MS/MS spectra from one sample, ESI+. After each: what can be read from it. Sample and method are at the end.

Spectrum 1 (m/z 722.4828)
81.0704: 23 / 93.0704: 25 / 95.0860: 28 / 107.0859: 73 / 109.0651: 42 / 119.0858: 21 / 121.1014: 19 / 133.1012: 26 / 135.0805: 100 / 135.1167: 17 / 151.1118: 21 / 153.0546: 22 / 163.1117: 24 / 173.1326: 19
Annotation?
Ion formula probably C40H68NO10+. Another ion of the same compound would help confirm this. Confidence 0.62. It comes off at 14.5 min.

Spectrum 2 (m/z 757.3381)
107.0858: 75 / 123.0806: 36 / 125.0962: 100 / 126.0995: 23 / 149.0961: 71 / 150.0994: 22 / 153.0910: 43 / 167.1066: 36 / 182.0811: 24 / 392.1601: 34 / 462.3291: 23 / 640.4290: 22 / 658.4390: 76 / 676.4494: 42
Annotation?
By mass alone: 149.0961 C10H13O+, 125.0962 C8H13O+, 123.0806 C8H11O+, 107.0858 C8H11+. No formula scored well. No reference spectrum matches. It comes off at 15.2 min.

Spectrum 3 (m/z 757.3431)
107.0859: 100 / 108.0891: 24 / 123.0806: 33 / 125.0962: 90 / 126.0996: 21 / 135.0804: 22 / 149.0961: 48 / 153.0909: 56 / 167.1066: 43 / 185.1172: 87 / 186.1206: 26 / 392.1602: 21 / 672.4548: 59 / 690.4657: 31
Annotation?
By mass alone: 149.0961 C10H13O+, 135.0804 C9H11O+, 125.0962 C8H13O+, 123.0806 C8H11O+, 107.0859 C8H11+. No formula scored well. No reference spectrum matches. It comes off at 14.8 min.

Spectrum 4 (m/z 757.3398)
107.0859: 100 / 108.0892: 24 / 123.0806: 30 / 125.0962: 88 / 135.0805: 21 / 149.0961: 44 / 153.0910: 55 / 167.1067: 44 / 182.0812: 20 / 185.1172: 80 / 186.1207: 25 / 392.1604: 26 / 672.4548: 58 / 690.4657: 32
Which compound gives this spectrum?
By mass alone: 149.0961 C10H13O+, 135.0805 C9H11O+, 125.0962 C8H13O+, 123.0806 C8H11O+, 107.0859 C8H11+. No formula scored well. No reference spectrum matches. It comes off at 14.8 min.

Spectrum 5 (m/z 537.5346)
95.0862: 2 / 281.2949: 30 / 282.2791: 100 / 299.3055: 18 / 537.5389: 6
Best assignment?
[M+H]+ of C34H68N2O2; probably N-[2-(hexadecanoylamino)ethyl]hexadecanamide, CCCCCCCCCCCCCCCC(=O)NCCNC(=O)CCCCCCCCCCCCCCC or a near isomer. Likely class: Fatty Acyls. Confidence 0.73. It comes off at 14.5 min.
Possible structures for C34H68N2O2 [M+H]+ (probability): N-[2-(hexadecanoylamino)ethyl]hexadecanamide, CCCCCCCCCCCCCCCC(=O)NCCNC(=O)CCCCCCCCCCCCCCC: 0.73; 2-hexyl-N-[2-(2-hexyldecanoylamino)ethyl]decanamide, CCCCCCCCC(CCCCCC)C(=O)NCCNC(=O)C(CCCCCC)CCCCCCCC: 0.04; something else: 0.23

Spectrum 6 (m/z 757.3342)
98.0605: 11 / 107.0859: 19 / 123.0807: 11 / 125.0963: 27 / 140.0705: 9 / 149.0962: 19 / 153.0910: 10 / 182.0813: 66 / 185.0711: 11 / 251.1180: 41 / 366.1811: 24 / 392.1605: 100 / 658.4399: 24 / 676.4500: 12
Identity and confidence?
By mass alone: 149.0962 C10H13O+, 140.0705 C7H10NO2+, 125.0963 C8H13O+, 123.0807 C8H11O+, 107.0859 C8H11+, 98.0605 C5H8NO+. Candidate ion formulas, none certain: C30H53N4O18+, score 0.16. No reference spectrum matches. It comes off at 15.2 min.

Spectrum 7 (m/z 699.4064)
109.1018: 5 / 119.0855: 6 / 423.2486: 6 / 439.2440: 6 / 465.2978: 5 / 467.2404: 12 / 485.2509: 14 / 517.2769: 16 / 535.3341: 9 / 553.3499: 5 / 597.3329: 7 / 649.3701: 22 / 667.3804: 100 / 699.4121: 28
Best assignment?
Likely formula C38H60O10 ([M+Na]+, ion C38H60NaO10+). It comes off at 15.0 min.

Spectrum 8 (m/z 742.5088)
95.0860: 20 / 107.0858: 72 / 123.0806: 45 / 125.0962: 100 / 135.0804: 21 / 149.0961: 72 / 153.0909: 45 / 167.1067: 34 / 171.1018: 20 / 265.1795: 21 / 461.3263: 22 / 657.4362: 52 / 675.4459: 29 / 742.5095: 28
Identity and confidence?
Tentatively Nigericin, COC1CC(CC2CCC(C)C(C(C)C(=O)O)O2)OC2(OC(C)(C3CCC(C)(C4OC(C5OC(O)(CO)C(C)CC5C)CC4C)O3)CC2C)C1C (C40H68O11, [M+NH4]+). Confidence 0.53. It comes off at 15.3 min.
Possible structures for C40H68O11 [M+NH4]+ (probability): Nigericin, COC1CC(CC2CCC(C)C(C(C)C(=O)O)O2)OC2(OC(C)(C3CCC(C)(C4OC(C5OC(O)(CO)C(C)CC5C)CC4C)O3)CC2C)C1C: 0.53; Abierixin, COC1CC(CC(O)CCC(C)C=C(C)C(=O)O)OC2(OC(C)(C3CCC(C)(C4OC(C5OC(O)(CO)C(C)CC5C)CC4C)O3)CC2C)C1C: 0.12; CC1CC(C)C(O)(CO)OC1C1CC(C)C(C2(C)CCC(C3(C)CC(C)C4(OC(CC5CCC(C)C(C(C)C(=O)O)O5)CC(CO)C4C)O3)O2)O1: 0.04; something else: 0.31

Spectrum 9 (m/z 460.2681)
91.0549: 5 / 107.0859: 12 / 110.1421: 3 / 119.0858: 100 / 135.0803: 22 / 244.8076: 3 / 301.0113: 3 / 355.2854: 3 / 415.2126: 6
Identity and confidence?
By mass alone: 135.0803 C9H11O+, 119.0858 C9H11+, 107.0859 C8H11+, 91.0549 C7H7+. Candidate ion formulas, none certain: C26H38NO6+, score 0.27. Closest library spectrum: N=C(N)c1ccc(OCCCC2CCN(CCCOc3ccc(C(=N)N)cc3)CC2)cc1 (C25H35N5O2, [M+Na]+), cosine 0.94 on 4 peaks; too weak to name it. It comes off at 15.3 min.

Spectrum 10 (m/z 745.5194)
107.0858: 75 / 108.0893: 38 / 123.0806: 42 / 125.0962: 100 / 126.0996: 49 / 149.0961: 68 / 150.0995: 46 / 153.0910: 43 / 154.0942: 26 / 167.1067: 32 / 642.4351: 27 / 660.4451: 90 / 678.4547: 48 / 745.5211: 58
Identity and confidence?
Ion formula probably C39H73N2O11+. Another ion of the same compound would help confirm this. Confidence 0.81. It comes off at 15.4 min.

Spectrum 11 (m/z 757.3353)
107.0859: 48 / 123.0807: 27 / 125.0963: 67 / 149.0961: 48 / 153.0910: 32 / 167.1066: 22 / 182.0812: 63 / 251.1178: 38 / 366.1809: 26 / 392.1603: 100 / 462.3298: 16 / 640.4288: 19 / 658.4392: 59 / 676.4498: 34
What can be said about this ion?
By mass alone: 149.0961 C10H13O+, 125.0963 C8H13O+, 123.0807 C8H11O+, 107.0859 C8H11+. No formula scored well. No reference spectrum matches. It comes off at 15.2 min.

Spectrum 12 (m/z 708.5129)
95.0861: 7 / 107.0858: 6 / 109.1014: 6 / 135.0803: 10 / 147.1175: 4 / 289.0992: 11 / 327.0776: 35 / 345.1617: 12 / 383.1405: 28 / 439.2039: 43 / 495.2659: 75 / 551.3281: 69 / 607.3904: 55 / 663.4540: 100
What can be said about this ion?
By mass alone: 135.0803 C9H11O+, 109.1014 C8H13+, 107.0858 C8H11+, 95.0861 C7H11+. No formula scored well. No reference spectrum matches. It comes off at 14.5 min.

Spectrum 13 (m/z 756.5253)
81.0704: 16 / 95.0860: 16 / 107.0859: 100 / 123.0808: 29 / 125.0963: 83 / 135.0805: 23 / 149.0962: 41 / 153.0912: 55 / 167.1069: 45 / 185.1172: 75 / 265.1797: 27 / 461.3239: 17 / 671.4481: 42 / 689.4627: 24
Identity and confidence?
Assigned ions: 185.1172 C10H17O3+, 125.0963 C8H13O+, 107.0859 C8H11+. Likely formula C41H70O11 ([M+NH4]+, ion C41H74NO11+). Confidence 0.99. It comes off at 14.9 min.
Possible structures for C41H70O11 [M+NH4]+ (probability): COC1CC(CC2CCC(C)C(C(C)C(=O)O)O2)OC2(OC(C)(C3CCC(C)(C4OC(C5OC(CO)(OC)C(C)CC5C)CC4C)O3)CC2C)C1C: 0.08; COCC1(O)OC(C2CC(C)C(C3(C)CCC(C4(C)CC(C)C5(OC(CC6CCC(C)C(C(C)C(=O)O)O6)CC(OC)C5C)O4)O3)O2)C(C)CC1C: 0.04; COC(=O)C(C)C1OC(CC2CC(OC)C(C)C3(O2)OC(C)(C2CCC(C)(C4OC(C5OC(O)(CO)C(C)CC5C)CC4C)O2)CC3C)CCC1C (in silico): 0.04; COC1CC(CC(O)CCC(C)C=C(C)C(=O)O)OC2(OC(C)(C3CCC(C)(C4OC(C5OC(OC)(OC)C(C)CC5C)CC4C)O3)CC2C)C1C: 0.04; something else: 0.80

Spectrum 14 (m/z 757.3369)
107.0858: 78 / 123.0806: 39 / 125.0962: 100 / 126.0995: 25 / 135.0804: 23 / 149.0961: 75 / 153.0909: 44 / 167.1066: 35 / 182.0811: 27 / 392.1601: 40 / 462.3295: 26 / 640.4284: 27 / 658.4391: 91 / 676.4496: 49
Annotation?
By mass alone: 149.0961 C10H13O+, 135.0804 C9H11O+, 125.0962 C8H13O+, 123.0806 C8H11O+, 107.0858 C8H11+. No formula scored well. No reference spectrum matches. It comes off at 15.2 min.

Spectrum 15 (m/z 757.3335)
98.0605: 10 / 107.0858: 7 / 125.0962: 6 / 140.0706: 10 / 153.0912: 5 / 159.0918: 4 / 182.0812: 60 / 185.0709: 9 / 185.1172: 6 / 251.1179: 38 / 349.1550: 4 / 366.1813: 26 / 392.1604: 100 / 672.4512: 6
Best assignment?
By mass alone: 140.0706 C7H10NO2+, 125.0962 C8H13O+, 107.0858 C8H11+, 98.0605 C5H8NO+. Candidate ion formulas, none certain: C30H53N4O18+, score 0.08. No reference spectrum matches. It comes off at 14.9 min.

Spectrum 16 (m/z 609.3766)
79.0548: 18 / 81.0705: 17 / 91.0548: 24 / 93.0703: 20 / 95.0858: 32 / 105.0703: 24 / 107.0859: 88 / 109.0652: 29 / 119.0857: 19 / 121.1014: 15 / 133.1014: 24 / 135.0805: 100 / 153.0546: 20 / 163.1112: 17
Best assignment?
By mass alone: 153.0546 C8H9O3+, 135.0805 C9H11O+, 133.1014 C10H13+, 109.0652 C7H9O+, 107.0859 C8H11+, 105.0703 C8H9+, 95.0858 C7H11+, 91.0548 C7H7+. Possible markers: 91.0548 (benzyl or tropylium). Candidate ion formulas, none certain: C37H53O7+, score 0.12. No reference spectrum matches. It comes off at 14.5 min.

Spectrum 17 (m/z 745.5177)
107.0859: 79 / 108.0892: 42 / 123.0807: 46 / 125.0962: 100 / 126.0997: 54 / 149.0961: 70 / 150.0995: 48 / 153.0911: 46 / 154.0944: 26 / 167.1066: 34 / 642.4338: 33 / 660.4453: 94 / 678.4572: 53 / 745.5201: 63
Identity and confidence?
By mass alone: 149.0961 C10H13O+, 125.0962 C8H13O+, 123.0807 C8H11O+, 107.0859 C8H11+. No formula scored well. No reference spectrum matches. It comes off at 15.5 min.

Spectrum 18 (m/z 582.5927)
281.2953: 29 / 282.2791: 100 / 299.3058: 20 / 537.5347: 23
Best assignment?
Fragment formulas: 299.3058 C18H39N2O+, 282.2791 C18H36NO+, 281.2953 C18H37N2+. Tentatively N-[2-(hexadecanoylamino)ethyl]octadecanamide, CCCCCCCCCCCCCCCCCC(=O)NCCNC(=O)CCCCCCCCCCCCCCC or a related isomer (C36H72N2O2, [M+NH4]+). Confidence 0.65. It comes off at 14.5 min.
Possible structures for C36H72N2O2 [M+NH4]+ (probability): N-[2-(hexadecanoylamino)ethyl]octadecanamide, CCCCCCCCCCCCCCCCCC(=O)NCCNC(=O)CCCCCCCCCCCCCCC: 0.65; something else: 0.35

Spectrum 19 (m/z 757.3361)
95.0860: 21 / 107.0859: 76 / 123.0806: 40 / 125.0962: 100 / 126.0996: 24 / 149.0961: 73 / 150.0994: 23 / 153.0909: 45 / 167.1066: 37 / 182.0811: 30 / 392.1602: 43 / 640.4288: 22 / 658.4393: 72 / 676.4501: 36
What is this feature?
By mass alone: 149.0961 C10H13O+, 125.0962 C8H13O+, 123.0806 C8H11O+, 107.0859 C8H11+, 95.0860 C7H11+. No formula scored well. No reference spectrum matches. It comes off at 15.1 min.

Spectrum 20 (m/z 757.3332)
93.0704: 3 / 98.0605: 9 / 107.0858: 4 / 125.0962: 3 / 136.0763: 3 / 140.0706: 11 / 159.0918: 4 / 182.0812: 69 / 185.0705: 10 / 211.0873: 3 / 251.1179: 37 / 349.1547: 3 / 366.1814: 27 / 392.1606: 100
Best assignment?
By mass alone: 140.0706 C7H10NO2+, 98.0605 C5H8NO+. No formula scored well. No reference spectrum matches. It comes off at 14.4 min.

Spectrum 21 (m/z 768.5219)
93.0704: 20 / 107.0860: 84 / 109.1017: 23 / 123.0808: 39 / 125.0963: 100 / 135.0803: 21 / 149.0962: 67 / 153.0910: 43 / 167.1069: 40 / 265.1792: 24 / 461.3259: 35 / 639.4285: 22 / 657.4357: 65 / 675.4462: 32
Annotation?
By mass alone: 149.0962 C10H13O+, 135.0803 C9H11O+, 125.0963 C8H13O+, 123.0808 C8H11O+, 109.1017 C8H13+, 107.0860 C8H11+, 93.0704 C7H9+. No formula scored well. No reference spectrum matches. It comes off at 15.4 min.

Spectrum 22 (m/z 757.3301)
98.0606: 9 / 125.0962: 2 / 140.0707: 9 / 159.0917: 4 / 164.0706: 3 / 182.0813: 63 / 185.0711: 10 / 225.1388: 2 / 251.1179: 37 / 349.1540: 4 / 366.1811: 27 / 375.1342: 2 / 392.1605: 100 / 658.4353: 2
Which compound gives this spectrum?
By mass alone: 140.0707 C7H10NO2+, 98.0606 C5H8NO+. No formula scored well. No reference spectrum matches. It comes off at 15.3 min.

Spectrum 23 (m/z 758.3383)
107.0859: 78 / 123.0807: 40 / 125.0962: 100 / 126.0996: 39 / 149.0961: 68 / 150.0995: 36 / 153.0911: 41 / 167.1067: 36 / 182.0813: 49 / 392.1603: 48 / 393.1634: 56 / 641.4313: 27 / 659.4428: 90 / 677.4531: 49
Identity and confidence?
By mass alone: 149.0961 C10H13O+, 125.0962 C8H13O+, 123.0807 C8H11O+, 107.0859 C8H11+. No formula scored well. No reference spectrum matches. It comes off at 15.2 min.

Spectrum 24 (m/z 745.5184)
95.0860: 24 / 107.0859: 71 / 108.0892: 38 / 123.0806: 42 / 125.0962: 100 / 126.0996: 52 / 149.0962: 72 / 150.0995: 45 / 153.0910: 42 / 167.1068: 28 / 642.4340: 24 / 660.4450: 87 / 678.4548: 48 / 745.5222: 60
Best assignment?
Ion formula probably C39H73N2O11+. Another ion of the same compound would help confirm this. Confidence 0.76. It comes off at 15.4 min.

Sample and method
Acquired on: Q Exactive
Run details: run type: blank
Data set: Comparative genomics metabolomics analysis of Streptomyces species
Tags: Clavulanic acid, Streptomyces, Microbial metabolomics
